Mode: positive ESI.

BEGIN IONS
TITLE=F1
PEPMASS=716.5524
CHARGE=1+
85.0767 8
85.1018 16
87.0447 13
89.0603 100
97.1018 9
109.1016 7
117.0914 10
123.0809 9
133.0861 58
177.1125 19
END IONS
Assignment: Tentatively CCCCCCCCCCCCCCOCCOCCOCCOCCOCCOCCOCCOCCOCCOCCOCCO or a related isomer (C36H74O12, [M+NH4]+). Confidence 0.66. Retention time: 11.3 min.
Candidates for C36H74O12 [M+NH4]+, with the chance of each: CCCCCCCCCCCCCCOCCOCCOCCOCCOCCOCCOCCOCCOCCOCCOCCO 66%; other 34%
Peak formulas, by exact mass: 85.1018: C6H13+; 87.0447: C4H7O2+; 89.0603: C4H9O2+; 97.1018: C7H13+; 109.1016: C8H13+; 117.0914: C6H13O2+; 133.0861: C6H13O3+; 177.1125: C8H17O4+

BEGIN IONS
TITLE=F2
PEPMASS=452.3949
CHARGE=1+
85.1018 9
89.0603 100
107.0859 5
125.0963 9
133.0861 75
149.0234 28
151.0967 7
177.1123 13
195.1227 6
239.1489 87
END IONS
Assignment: Likely CCCCCCCCCCCCCCOCCOCCOCCOCCOCCO or a close isomer (C24H50O6, [M+NH4]+). Likely class: Organooxygen compounds. Confidence 0.73. Retention time: 11.3 min.
Candidates for C24H50O6 [M+NH4]+, with the chance of each: CCCCCCCCCCCCCCOCCOCCOCCOCCOCCO 73%; other 27%
Peak formulas, by exact mass: 85.1018: C6H13+; 107.0859: C8H11+; 125.0963: C8H13O+; 151.0967: C6H15O4+; 195.1227: C8H19O5+; 239.1489: C10H23O6+

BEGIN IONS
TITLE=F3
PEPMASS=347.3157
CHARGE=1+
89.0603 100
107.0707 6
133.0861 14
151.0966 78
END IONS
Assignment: Likely 2-[2-(2-tetradecoxyethoxy)ethoxy]ethanol, CCCCCCCCCCCCCCOCCOCCOCCO or a close isomer (C20H42O4, [M+H]+). Confidence 0.71. Retention time: 11.3 min.
Candidates for C20H42O4 [M+H]+, with the chance of each: 2-[2-(2-tetradecoxyethoxy)ethoxy]ethanol, CCCCCCCCCCCCCCOCCOCCOCCO 71%; other 29%
Peak formulas, by exact mass: 107.0707: C4H11O3+; 151.0966: C6H15O4+

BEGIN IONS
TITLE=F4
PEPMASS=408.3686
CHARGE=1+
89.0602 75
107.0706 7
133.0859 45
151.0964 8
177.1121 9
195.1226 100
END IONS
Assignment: Tentatively 2-[2-[2-(2-tetradecoxyethoxy)ethoxy]ethoxy]ethanol, CCCCCCCCCCCCCCOCCOCCOCCOCCO or a related isomer (C22H46O5, [M+NH4]+). Confidence 0.64. Retention time: 11.3 min.
Candidates for C22H46O5 [M+NH4]+, with the chance of each: 2-[2-[2-(2-tetradecoxyethoxy)ethoxy]ethoxy]ethanol, CCCCCCCCCCCCCCOCCOCCOCCOCCO 64%; other 36%
Peak formulas, by exact mass: 107.0706: C4H11O3+; 151.0964: C6H15O4+; 195.1226: C8H19O5+

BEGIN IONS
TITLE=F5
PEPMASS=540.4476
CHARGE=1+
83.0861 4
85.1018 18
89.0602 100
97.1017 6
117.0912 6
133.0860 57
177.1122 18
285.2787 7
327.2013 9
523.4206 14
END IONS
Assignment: Tentatively CCCCCCCCCCCCCCOCCOCCOCCOCCOCCOCCOCCO or a related isomer (C28H58O8, [M+NH4]+). Likely class: Organooxygen compounds. Confidence 0.53. Retention time: 11.3 min.
Candidates for C28H58O8 [M+NH4]+, with the chance of each: CCCCCCCCCCCCCCOCCOCCOCCOCCOCCOCCOCCO 53%; other 47%
Peak formulas, by exact mass: 83.0861: C6H11+; 85.1018: C6H13+; 97.1017: C7H13+; 117.0912: C6H13O2+; 523.4206: C28H59O8+

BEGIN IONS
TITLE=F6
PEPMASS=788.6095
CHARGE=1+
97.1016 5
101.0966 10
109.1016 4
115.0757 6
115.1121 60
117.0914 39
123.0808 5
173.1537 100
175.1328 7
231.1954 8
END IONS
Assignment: Likely formula C40H82O13 ([M+NH4]+, ion C40H86NO13+). Likely class: Organooxygen compounds. Confidence 0.87. Retention time: 11.3 min.
Candidates for C40H82O13 [M+NH4]+, with the chance of each: CCCCOCC(C)OCC(C)OCC(C)OCC(C)OCC(C)OCC(C)OCC(C)OCC(C)OCC(C)OCC(C)OCC(C)OCC(C)O 49%; CCCCOC(C)COC(C)COC(C)COC(C)COC(C)COC(C)COC(C)COC(C)COC(C)COC(C)COC(C)COC(C)CO 15%; other 36%
Peak formulas, by exact mass: 97.1016: C7H13+; 101.0966: C6H13O+; 109.1016: C8H13+; 115.0757: C6H11O2+; 115.1121: C7H15O+; 117.0914: C6H13O2+; 173.1537: C10H21O2+; 175.1328: C9H19O3+; 231.1954: C13H27O3+

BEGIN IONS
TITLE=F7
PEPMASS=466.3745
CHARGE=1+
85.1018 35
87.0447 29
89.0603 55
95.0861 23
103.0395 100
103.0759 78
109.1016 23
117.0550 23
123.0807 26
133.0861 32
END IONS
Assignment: Tentative composition C24H52NO7+. A better scan would help confirm this. Confidence 0.73. Retention time: 11.2 min.
Candidates for C24H48O7 [M+NH4]+, with the chance of each: CCCCCCCCCCCCCOCCOCCOCCOCCOCC(=O)OC 38%; other 62%
Peak formulas, by exact mass: 85.1018: C6H13+; 87.0447: C4H7O2+; 95.0861: C7H11+; 103.0395: C4H7O3+; 103.0759: C5H11O2+; 109.1016: C8H13+; 117.0550: C5H9O3+

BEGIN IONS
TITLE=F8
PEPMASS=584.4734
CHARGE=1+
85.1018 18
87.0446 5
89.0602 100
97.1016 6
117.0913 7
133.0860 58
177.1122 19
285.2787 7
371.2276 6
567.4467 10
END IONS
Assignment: Tentatively CCCCCCCCCCCCCCOCCOCCOCCOCCOCCOCCOCCOCCO or a related isomer (C30H62O9, [M+NH4]+). Confidence 0.65. Retention time: 11.3 min.
Candidates for C30H62O9 [M+NH4]+, with the chance of each: CCCCCCCCCCCCCCOCCOCCOCCOCCOCCOCCOCCOCCO 65%; other 35%
Peak formulas, by exact mass: 85.1018: C6H13+; 87.0446: C4H7O2+; 89.0602: C4H9O2+; 97.1016: C7H13+; 117.0913: C6H13O2+; 133.0860: C6H13O3+; 177.1122: C8H17O4+; 285.2787: C18H37O2+; 371.2276: C16H35O9+; 567.4467: C30H63O9+

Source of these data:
Source given for the study: Bacillariophyta
Instrument: Q Exactive
Preparation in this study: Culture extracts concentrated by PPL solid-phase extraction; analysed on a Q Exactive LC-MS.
Extract: PPL solid-phase extraction
Study: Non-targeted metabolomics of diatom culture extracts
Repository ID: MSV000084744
